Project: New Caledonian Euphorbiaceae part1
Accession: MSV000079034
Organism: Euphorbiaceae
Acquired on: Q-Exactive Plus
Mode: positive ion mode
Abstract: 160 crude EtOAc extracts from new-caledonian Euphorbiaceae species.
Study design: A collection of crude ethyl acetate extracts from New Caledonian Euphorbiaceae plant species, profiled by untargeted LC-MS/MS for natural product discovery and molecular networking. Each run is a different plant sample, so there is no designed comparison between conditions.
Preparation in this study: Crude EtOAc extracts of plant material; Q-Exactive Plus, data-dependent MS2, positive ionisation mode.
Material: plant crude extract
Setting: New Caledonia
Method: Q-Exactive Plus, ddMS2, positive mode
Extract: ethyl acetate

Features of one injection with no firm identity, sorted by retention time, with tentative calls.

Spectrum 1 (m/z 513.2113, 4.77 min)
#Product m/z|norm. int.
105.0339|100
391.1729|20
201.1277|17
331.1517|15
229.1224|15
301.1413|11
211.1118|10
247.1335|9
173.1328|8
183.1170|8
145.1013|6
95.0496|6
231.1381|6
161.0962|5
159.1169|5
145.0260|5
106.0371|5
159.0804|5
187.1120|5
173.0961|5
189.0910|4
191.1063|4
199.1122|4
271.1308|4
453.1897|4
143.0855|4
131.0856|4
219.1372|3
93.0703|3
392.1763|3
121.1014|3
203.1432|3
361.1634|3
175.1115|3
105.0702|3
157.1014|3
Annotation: By mass alone: 173.1328 C13H17+.

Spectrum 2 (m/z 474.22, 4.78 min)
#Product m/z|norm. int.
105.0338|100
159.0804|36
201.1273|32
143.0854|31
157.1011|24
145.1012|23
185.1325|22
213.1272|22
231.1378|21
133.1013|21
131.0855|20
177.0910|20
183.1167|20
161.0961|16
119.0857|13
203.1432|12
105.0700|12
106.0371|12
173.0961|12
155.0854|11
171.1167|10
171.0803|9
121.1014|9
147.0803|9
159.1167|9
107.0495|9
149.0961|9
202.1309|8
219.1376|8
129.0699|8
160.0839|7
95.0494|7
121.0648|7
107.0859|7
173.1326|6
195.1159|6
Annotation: Best ion formula, uncertain: C26H33O8+. The selected precursor is its M+1 isotope peak. Estimated probability 0.83.

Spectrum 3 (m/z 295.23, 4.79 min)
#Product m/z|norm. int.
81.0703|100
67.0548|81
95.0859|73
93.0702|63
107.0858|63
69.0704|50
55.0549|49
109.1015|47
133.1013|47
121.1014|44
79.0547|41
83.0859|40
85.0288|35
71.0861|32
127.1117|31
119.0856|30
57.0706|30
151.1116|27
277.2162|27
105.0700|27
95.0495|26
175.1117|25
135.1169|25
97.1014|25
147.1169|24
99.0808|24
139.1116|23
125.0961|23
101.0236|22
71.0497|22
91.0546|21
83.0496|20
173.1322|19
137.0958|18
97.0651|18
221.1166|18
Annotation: By mass alone: 95.0859 C7H11+, 93.0702 C7H9+, 91.0546 C7H7+, 85.0288 C4H5O2+, 83.0859 C6H11+, 81.0703 C6H9+, 79.0547 C6H7+, 71.0861 C5H11+, 69.0704 C5H9+, 67.0548 C5H7+, 57.0706 C4H9+, 55.0549 C4H7+.

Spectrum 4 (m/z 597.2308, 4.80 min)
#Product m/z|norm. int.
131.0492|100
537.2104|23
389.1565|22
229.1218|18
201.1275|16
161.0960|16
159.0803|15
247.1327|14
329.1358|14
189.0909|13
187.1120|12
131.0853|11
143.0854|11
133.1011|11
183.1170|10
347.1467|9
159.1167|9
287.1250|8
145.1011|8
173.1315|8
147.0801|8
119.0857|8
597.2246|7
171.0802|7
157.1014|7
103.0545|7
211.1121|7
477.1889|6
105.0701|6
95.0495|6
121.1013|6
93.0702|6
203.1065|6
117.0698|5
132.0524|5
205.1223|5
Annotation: By mass alone: 157.1014 C12H13+, 143.0854 C11H11+, 131.0853 C10H11+, 119.0857 C9H11+, 117.0698 C9H9+, 105.0701 C8H9+, 103.0545 C8H7+, 93.0702 C7H9+.

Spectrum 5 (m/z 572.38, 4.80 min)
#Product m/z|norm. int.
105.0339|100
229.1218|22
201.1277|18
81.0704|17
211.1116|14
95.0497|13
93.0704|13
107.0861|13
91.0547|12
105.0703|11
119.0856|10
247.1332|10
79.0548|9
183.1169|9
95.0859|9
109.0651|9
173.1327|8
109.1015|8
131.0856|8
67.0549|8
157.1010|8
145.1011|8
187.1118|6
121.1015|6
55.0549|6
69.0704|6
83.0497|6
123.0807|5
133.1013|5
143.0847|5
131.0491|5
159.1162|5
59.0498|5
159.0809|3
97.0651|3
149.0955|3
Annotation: By mass alone: 173.1327 C13H17+, 157.1010 C12H13+, 131.0856 C10H11+, 119.0856 C9H11+, 109.1015 C8H13+, 107.0861 C8H11+, 105.0703 C8H9+, 95.0859 C7H11+, 93.0704 C7H9+, 91.0547 C7H7+, 81.0704 C6H9+, 79.0548 C6H7+, 69.0704 C5H9+, 67.0549 C5H7+, 59.0498 C3H7O+, 55.0549 C4H7+.

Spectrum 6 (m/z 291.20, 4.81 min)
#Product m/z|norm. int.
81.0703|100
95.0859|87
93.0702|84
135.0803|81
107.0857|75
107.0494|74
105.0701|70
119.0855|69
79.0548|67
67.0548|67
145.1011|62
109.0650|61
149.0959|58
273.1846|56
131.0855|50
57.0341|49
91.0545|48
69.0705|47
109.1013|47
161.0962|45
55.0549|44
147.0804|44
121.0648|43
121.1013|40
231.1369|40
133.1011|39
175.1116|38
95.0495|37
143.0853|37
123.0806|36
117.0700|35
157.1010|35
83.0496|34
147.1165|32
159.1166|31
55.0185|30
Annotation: By mass alone: 91.0545 C7H7+, 81.0703 C6H9+, 79.0548 C6H7+, 69.0705 C5H9+, 67.0548 C5H7+, 57.0341 C3H5O+, 55.0549 C4H7+, 55.0185 C3H3O+.

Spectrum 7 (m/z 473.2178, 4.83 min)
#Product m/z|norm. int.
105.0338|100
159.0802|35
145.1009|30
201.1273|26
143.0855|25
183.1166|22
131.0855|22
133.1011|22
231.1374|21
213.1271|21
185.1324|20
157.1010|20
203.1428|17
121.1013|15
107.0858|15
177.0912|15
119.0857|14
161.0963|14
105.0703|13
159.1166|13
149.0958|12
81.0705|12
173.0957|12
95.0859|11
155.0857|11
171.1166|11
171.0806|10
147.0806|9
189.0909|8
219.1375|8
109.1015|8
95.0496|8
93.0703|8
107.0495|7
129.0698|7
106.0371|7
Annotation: By mass alone: 171.1166 C13H15+, 157.1010 C12H13+, 155.0857 C12H11+, 143.0855 C11H11+, 131.0855 C10H11+, 129.0698 C10H9+, 119.0857 C9H11+, 109.1015 C8H13+, 107.0858 C8H11+, 105.0703 C8H9+, 95.0859 C7H11+, 93.0703 C7H9+, 81.0705 C6H9+.

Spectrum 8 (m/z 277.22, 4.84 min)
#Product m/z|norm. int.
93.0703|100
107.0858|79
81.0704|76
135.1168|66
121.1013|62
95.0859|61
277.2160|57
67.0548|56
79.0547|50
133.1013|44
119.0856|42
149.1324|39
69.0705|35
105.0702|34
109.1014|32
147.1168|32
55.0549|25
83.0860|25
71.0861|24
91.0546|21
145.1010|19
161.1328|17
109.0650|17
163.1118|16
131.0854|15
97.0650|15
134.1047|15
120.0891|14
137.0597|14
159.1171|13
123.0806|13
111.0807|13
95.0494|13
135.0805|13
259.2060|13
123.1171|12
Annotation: By mass alone: 71.0861 C5H11+, 69.0705 C5H9+, 67.0548 C5H7+, 55.0549 C4H7+.

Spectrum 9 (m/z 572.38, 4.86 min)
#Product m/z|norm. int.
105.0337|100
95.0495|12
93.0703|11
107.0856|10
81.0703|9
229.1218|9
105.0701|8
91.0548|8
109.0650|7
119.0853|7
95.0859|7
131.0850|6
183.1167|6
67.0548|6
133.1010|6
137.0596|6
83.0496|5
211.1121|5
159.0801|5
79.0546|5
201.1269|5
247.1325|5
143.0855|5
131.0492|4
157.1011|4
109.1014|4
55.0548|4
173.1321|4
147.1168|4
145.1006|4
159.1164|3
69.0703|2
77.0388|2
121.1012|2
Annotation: By mass alone: 119.0853 C9H11+, 107.0856 C8H11+, 105.0701 C8H9+, 95.0859 C7H11+, 93.0703 C7H9+, 91.0548 C7H7+, 81.0703 C6H9+, 79.0546 C6H7+, 67.0548 C5H7+.

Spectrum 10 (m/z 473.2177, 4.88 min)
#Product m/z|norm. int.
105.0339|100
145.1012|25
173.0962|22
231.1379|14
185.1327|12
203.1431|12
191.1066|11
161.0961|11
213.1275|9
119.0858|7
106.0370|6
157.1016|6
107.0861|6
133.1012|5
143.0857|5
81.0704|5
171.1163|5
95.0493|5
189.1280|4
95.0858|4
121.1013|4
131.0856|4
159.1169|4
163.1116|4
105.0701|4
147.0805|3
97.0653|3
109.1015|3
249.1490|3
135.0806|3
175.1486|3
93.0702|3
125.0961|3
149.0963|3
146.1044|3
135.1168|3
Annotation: By mass alone: 157.1016 C12H13+, 143.0857 C11H11+, 119.0858 C9H11+, 107.0861 C8H11+.

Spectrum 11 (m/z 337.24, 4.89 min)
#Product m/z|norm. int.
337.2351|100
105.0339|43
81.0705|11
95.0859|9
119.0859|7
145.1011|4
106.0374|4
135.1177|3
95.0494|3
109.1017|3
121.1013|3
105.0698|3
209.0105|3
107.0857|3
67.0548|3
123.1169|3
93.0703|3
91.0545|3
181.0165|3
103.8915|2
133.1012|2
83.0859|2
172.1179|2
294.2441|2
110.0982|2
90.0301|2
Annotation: By mass alone: 123.1169 C9H15+, 119.0859 C9H11+, 109.1017 C8H13+, 107.0857 C8H11+, 105.0698 C8H9+, 95.0859 C7H11+, 93.0703 C7H9+, 91.0545 C7H7+, 83.0859 C6H11+, 81.0705 C6H9+, 67.0548 C5H7+.

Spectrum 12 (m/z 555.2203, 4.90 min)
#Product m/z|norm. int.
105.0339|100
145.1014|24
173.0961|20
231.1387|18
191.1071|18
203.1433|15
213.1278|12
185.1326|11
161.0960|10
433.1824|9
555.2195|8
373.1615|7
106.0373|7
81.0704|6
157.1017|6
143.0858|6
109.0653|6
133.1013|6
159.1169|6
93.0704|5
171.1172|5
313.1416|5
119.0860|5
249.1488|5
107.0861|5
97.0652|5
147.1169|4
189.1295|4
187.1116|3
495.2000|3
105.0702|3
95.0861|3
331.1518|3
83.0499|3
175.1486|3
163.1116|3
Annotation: By mass alone: 171.1172 C13H15+, 157.1017 C12H13+, 143.0858 C11H11+, 119.0860 C9H11+, 93.0704 C7H9+, 81.0704 C6H9+.

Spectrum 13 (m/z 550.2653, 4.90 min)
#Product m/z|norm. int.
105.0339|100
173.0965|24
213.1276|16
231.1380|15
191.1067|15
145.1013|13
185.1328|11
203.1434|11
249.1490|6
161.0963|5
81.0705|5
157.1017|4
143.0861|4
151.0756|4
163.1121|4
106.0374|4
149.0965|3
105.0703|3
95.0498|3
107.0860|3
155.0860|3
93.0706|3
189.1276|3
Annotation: No annotation.

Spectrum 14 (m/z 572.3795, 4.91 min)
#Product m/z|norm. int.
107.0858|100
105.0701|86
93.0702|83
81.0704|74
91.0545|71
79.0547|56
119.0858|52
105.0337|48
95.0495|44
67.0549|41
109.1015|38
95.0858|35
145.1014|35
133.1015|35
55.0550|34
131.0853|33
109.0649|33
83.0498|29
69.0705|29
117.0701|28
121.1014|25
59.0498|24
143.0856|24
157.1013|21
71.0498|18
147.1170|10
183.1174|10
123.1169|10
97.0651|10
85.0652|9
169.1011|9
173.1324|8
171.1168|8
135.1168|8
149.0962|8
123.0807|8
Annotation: By mass alone: 173.1324 C13H17+, 171.1168 C13H15+, 169.1011 C13H13+, 157.1013 C12H13+, 143.0856 C11H11+, 131.0853 C10H11+, 123.1169 C9H15+, 119.0858 C9H11+, 117.0701 C9H9+, 109.1015 C8H13+, 107.0858 C8H11+, 105.0701 C8H9+, 95.0858 C7H11+, 93.0702 C7H9+, 91.0545 C7H7+, 83.0498 C5H7O+, 81.0704 C6H9+, 79.0547 C6H7+, 71.0498 C4H7O+, 69.0705 C5H9+, 67.0549 C5H7+, 59.0498 C3H7O+, 55.0550 C4H7+.

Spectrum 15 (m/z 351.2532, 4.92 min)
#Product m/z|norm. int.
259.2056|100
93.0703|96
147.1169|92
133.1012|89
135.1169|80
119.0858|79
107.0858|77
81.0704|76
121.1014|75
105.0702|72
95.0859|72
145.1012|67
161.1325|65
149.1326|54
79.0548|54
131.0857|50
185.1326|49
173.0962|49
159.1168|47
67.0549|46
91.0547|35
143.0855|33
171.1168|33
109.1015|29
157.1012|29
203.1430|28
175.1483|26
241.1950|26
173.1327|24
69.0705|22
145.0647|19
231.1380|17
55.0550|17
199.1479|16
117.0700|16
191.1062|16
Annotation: By mass alone: 173.1327 C13H17+, 161.1325 C12H17+, 149.1326 C11H17+, 143.0855 C11H11+, 131.0857 C10H11+, 119.0858 C9H11+, 117.0700 C9H9+, 109.1015 C8H13+, 107.0858 C8H11+, 105.0702 C8H9+, 95.0859 C7H11+, 93.0703 C7H9+, 91.0547 C7H7+, 81.0704 C6H9+, 79.0548 C6H7+, 69.0705 C5H9+, 67.0549 C5H7+, 55.0550 C4H7+.

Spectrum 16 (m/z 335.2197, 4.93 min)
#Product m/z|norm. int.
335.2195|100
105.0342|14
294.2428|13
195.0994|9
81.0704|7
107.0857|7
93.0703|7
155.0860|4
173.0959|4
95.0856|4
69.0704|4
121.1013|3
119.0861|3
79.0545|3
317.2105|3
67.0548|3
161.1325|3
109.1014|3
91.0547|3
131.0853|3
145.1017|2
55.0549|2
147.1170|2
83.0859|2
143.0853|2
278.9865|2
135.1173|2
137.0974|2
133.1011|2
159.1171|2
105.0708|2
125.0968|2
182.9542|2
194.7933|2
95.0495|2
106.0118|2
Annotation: By mass alone: 161.1325 C12H17+, 143.0853 C11H11+, 137.0974 C9H13O+, 131.0853 C10H11+, 125.0968 C8H13O+, 119.0861 C9H11+, 109.1014 C8H13+, 107.0857 C8H11+, 105.0708 C8H9+, 95.0856 C7H11+, 93.0703 C7H9+, 91.0547 C7H7+, 83.0859 C6H11+, 81.0704 C6H9+, 79.0545 C6H7+, 69.0704 C5H9+, 67.0548 C5H7+, 55.0549 C4H7+.
